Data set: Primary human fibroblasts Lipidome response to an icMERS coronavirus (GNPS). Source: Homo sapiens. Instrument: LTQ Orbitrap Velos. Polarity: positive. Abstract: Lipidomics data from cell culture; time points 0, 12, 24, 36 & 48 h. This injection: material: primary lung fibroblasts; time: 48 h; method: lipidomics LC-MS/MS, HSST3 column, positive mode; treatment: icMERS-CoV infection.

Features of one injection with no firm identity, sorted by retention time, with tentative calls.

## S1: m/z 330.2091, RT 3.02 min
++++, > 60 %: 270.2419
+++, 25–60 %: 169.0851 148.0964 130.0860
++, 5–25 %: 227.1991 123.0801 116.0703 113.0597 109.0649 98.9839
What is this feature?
Formula candidates: C17H32NO3S+, score 0.66. Top candidate: [M+H]+ of C17H31NO3S. Assuming C17H32NO3S+: main product ions: 270.2419 C16H32NO2+, 227.1991 C14H27O2+, 169.0851 C9H13O3+, 148.0964 C6H14NO3+, 130.0860 C6H12NO2+, 123.0801 C8H11O+, 116.0703 C5H10NO2+, 113.0597 C6H9O2+, 109.0649 C7H9O+. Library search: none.

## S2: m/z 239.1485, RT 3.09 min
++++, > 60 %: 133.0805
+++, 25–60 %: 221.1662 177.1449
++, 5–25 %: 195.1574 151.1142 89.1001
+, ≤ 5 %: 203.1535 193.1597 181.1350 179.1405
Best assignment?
Composition C10H23O6+; not identified further. This scan alone may not settle the call. Much of the strong signal is not assigned to this ion.

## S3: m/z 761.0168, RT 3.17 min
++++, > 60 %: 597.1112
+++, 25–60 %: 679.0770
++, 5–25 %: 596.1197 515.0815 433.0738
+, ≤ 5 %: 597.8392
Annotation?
Probably not a sample metabolite as such: salt cluster ion, C18H27O18Na10+. This scan alone may not settle the call. (p = 0.84)

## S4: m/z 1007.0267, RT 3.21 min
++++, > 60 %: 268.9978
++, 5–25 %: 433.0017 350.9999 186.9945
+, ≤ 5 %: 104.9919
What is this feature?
Probably not a sample metabolite as such: salt cluster ion, C24H36O24Na13+. (p = 0.54)

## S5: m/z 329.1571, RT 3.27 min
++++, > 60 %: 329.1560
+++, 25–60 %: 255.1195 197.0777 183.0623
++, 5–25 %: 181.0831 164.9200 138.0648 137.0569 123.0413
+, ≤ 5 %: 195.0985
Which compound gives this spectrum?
Likely formula C14H26O7 ([M+Na]+, ion C14H26NaO7+). (p = 0.72).
Peaks: 329.1560 = C14H26NaO7+ (precursor); 255.1195 = C11H20NaO5+; 197.0777 = C8H14NaO4+; 195.0985 = C9H16NaO3+; 183.0623 = C7H12NaO4+; 181.0831 = C8H14NaO3+; 137.0569 = C6H10NaO2+; 123.0413 = C5H8NaO2+

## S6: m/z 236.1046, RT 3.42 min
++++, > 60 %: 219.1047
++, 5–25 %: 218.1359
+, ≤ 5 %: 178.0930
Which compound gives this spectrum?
Formula candidates: C16H14NO+, score 0.48. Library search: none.

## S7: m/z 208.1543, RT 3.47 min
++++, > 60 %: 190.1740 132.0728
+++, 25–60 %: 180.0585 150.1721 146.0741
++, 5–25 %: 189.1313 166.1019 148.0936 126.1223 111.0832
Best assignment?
Composition C9H22NO4+; not identified further. This scan alone may not settle the call. Much of the strong signal is not assigned to this ion.

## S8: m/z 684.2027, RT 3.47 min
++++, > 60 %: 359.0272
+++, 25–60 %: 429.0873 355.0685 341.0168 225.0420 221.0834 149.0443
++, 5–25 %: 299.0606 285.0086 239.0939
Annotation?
Reads as siloxane background ion. (p = 0.95)

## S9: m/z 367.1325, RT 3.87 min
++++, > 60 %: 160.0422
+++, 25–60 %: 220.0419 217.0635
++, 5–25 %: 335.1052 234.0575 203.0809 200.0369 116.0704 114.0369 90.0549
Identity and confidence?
[M+H]+ of C17H22N2O5S; a weak lead is COC(=O)C(NC(=O)Cc1ccccc1)C1NC(C(=O)O)C(C)(C)S1 or something close to it. Class: Carboxylic acids and derivatives. (p = 0.52).
Peaks: 335.1052 = C16H19N2O4S+; 234.0575 = C12H12NO2S+; 220.0419 = C11H10NO2S+; 203.0809 = C11H11N2O2+; 200.0369 = C8H10NO3S+; 160.0422 = C6H10NO2S+; 116.0704 = C5H10NO2+; 114.0369 = C5H8NS+; 90.0549 = C3H8NO2+
Possible structures for C17H22N2O5S [M+H]+ (probability): COC(=O)C(NC(=O)Cc1ccccc1)C1NC(C(=O)O)C(C)(C)S1, p=42%; something else, p=58%

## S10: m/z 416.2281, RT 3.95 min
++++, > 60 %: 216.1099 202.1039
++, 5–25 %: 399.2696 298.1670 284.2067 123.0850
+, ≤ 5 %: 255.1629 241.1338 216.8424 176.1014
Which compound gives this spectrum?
Composition C20H34NO8+; not identified further. This scan alone may not settle the call. Much of the strong signal is not assigned to this ion.

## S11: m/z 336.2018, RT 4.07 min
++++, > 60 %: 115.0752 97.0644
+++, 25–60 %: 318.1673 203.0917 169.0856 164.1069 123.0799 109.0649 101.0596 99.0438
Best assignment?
Formula candidates: C15H30NO7+, score 0.33. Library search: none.

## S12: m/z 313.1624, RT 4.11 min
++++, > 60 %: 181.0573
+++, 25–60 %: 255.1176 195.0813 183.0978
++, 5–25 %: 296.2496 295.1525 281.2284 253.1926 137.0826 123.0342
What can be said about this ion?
Ion formula probably C14H26NaO6+. This scan alone may not settle the call. Much of the strong signal is not assigned to this ion.

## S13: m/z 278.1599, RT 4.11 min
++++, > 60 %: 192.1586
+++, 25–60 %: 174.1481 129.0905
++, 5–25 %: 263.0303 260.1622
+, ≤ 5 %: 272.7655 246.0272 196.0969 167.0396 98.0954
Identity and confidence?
Mass differences fit C3H2O3 to 192.1586. Formula candidates: C12H24NO6+, score 0.55. Assuming C12H24NO6+: fragments: 196.0969 C10H14NO3+, 192.1586 C9H22NO3+, 174.1481 C9H20NO2+, 129.0905 C7H13O2+. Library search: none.

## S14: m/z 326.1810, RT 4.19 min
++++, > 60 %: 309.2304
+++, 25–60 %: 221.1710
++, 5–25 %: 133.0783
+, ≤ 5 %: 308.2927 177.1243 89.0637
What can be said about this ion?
Composition C13H28NO8+; not identified further. This scan alone may not settle the call. Much of the strong signal is not assigned to this ion.

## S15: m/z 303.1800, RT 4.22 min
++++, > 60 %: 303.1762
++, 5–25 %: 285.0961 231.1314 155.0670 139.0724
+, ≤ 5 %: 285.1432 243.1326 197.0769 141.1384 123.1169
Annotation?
Mass differences fit C6H12O6 to 123.1169. Low-mass fragments fit 141.1384 C8H17N2+, 123.1169 C9H15+. No confident formula. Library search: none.
